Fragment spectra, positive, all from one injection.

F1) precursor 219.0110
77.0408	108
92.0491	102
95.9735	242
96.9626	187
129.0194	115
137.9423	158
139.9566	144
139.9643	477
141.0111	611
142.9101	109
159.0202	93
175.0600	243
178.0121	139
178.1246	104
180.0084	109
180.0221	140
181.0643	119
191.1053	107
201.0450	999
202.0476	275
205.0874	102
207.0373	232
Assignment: Unknown. RT 1.9 min.

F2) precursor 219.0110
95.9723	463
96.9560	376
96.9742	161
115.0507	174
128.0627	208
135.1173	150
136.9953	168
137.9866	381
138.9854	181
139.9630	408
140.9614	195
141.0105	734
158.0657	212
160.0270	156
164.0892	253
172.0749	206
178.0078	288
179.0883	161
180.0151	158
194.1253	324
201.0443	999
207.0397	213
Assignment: Unknown. RT 1.9 min.

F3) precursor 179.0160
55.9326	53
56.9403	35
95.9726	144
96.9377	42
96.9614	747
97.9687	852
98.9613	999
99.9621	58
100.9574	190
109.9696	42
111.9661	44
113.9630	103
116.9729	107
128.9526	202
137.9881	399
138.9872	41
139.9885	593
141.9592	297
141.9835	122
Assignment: Reads as inorganic or metal-containing ion. RT 2.0 min.

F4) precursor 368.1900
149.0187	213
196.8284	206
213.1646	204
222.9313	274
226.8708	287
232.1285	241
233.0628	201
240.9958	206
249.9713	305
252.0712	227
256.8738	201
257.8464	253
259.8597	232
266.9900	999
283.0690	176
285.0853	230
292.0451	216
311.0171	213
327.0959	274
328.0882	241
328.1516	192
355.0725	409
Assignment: No annotation. RT 2.0 min.

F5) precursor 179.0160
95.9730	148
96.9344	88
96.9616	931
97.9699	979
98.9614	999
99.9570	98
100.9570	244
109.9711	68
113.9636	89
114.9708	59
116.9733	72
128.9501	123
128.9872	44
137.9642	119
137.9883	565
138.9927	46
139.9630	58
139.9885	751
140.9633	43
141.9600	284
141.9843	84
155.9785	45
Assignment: Reads as inorganic or metal-containing ion. RT 2.0 min.

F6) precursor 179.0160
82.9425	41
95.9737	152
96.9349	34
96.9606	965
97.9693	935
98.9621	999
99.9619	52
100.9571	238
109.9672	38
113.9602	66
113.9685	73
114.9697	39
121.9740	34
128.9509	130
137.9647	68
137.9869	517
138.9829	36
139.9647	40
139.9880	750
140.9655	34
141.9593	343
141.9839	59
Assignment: Reads as inorganic or metal-containing ion. RT 2.0 min.

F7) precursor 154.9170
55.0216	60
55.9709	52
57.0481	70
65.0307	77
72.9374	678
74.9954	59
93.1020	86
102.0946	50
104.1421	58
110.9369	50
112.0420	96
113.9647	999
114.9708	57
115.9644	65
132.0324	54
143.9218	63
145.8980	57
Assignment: Reads as inorganic or metal-containing ion. RT 2.0 min.

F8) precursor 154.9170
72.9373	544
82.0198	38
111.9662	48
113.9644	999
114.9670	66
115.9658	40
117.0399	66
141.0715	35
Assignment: Reads as inorganic or metal-containing ion. RT 2.0 min.

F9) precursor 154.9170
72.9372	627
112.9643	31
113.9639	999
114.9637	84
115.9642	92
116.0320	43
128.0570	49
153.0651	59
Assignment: Reads as inorganic or metal-containing ion. RT 2.0 min.

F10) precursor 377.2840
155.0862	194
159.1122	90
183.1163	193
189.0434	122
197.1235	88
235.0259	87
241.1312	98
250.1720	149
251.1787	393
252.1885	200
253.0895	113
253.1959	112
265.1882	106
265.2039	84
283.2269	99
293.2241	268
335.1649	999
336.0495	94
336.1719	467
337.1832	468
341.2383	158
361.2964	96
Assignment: Best ion formula, uncertain: C27H37O+. RT 2.0 min.

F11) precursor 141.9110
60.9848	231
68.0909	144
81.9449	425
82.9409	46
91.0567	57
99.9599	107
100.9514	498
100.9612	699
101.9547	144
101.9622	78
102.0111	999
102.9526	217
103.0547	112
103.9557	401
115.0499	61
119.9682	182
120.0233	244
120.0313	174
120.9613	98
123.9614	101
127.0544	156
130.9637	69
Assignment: Reads as inorganic or metal-containing ion. RT 2.1 min.

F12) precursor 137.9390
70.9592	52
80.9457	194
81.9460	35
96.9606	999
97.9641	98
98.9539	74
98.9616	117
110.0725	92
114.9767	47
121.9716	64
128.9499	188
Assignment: Reads as inorganic or metal-containing ion. RT 2.1 min.

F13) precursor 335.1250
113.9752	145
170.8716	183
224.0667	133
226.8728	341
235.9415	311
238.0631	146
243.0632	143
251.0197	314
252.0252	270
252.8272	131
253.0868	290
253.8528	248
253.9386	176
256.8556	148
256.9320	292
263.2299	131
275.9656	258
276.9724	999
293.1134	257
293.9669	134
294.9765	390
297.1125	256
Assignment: Losses from the precursor: C2H2O to 293.1134. RT 2.1 min.

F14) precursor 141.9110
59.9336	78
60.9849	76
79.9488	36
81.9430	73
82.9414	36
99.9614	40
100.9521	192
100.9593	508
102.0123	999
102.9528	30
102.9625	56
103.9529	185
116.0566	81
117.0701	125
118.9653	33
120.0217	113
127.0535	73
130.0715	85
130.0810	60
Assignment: Reads as inorganic or metal-containing ion. RT 2.1 min.

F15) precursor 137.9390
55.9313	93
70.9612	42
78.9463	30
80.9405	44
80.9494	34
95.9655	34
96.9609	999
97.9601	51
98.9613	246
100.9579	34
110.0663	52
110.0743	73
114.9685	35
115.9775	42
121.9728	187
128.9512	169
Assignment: Reads as inorganic or metal-containing ion. RT 2.1 min.

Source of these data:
Mass spectrometer: Xevo TQ MS
Study design: Pure cultures of the hyperparasitic fungus Lecanicillium psalliotae were grown on different solid substrates (oats, brown rice, white rice, coffee) to compare their metabolite profiles. Runs include blanks and a pooled QC.
Run type: blank
Project: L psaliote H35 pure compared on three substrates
